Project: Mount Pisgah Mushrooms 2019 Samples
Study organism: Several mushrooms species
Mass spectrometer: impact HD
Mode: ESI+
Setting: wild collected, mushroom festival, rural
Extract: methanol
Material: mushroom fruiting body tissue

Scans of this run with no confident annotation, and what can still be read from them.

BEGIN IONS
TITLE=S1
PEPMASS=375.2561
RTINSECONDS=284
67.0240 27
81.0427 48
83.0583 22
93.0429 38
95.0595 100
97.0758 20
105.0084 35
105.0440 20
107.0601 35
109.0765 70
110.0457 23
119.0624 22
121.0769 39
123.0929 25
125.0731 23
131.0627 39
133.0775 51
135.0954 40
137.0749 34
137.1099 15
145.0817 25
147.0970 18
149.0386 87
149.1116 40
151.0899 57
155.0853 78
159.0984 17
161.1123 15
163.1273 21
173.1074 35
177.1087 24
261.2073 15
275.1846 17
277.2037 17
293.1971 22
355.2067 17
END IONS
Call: Fragments with one fitting formula: 173.1074 C11H13N2+, 155.0853 C12H11+, 109.0765 C6H9N2+, 107.0601 C6H7N2+, 105.0440 C6H5N2+, 97.0758 C5H9N2+, 95.0595 C5H7N2+. No formula scored well. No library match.

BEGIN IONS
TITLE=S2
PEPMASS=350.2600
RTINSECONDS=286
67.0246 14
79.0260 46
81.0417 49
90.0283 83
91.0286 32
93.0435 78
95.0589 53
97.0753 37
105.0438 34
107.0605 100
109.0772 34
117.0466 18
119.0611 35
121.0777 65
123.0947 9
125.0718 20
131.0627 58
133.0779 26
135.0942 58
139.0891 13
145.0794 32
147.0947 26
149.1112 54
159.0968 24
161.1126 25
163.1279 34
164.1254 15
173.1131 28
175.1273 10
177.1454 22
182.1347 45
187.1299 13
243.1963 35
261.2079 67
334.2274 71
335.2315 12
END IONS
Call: Fragments with one fitting formula: 125.0718 C6H9N2O+, 107.0605 C6H7N2+, 97.0753 C5H9N2+, 91.0286 C5H3N2+. No formula scored well. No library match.

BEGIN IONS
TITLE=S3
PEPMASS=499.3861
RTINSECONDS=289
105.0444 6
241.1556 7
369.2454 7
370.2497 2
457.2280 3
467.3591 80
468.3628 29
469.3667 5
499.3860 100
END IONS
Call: Precursor loses CH4O to 467.3591. Fragments with one fitting formula: 105.0444 C6H5N2+. No formula scored well. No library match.

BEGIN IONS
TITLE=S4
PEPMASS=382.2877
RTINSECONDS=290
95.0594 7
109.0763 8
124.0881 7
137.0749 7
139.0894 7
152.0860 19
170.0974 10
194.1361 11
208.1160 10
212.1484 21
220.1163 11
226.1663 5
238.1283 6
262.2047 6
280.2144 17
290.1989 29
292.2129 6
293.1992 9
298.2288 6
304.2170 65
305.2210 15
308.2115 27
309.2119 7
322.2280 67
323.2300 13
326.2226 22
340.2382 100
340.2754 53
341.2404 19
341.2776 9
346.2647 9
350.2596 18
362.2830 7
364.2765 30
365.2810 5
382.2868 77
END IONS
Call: Precursor loses H2O to 364.2765, CH4O to 350.2596, C2H2O to 340.2754. Fragments with one fitting formula: 109.0763 C6H9N2+. Formula candidates: C24H36N3O+ 0.11. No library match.

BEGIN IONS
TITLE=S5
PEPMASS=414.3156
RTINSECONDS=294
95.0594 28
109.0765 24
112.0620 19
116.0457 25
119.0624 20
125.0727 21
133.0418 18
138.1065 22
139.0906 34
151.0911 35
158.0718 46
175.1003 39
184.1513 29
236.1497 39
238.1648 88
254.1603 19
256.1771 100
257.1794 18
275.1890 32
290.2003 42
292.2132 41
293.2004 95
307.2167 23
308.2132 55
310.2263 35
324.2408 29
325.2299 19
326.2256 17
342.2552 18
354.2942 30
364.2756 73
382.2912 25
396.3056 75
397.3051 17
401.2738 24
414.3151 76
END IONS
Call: Precursor loses H2O to 396.3056, C2H4O2 to 354.2942. Fragments with one fitting formula: 109.0765 C6H9N2+. No formula scored well. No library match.

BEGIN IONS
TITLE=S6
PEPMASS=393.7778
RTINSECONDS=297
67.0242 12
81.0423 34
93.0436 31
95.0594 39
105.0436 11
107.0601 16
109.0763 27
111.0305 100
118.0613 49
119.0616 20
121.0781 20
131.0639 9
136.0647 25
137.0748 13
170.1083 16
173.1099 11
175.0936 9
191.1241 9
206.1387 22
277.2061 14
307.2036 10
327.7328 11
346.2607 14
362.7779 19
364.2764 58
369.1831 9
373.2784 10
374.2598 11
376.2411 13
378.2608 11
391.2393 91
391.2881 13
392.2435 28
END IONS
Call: Fragments with one fitting formula: 109.0763 C6H9N2+, 107.0601 C6H7N2+. No formula scored well. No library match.

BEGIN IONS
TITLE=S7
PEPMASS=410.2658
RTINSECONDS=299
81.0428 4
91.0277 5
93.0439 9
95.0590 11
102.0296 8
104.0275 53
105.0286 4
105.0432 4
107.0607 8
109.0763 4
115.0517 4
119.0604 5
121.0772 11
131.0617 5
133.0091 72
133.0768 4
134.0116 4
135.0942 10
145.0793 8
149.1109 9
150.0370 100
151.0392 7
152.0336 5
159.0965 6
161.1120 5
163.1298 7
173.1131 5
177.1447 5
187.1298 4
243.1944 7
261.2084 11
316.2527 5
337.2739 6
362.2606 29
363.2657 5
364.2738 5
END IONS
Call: Precursor loses CH4S to 362.2606. Fragments with one fitting formula: 107.0607 C6H7N2+, 93.0439 C5H5N2+. No formula scored well. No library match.

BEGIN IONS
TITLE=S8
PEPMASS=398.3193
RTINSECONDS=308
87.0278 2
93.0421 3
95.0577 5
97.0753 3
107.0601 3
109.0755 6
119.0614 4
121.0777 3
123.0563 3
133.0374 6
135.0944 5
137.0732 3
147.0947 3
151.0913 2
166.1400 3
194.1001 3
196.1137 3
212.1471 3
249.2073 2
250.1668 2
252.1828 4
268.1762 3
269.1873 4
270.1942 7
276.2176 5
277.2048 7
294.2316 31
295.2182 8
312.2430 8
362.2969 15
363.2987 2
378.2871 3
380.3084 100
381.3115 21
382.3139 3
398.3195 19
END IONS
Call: Precursor loses H2O to 380.3084, 2 H2O to 362.2969. Fragments with one fitting formula: 109.0755 C6H9N2+. No formula scored well. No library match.
